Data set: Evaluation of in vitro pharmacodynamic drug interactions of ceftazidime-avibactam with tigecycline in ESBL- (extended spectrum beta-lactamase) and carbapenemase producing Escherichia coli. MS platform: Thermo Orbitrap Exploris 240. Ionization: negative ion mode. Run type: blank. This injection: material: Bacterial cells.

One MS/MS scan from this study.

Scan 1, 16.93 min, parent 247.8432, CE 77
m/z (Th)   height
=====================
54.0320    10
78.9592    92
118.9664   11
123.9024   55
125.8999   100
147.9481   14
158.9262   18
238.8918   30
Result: Reads as inorganic or metal-containing ion. A better scan would help confirm this. The spectrum may be mixed.
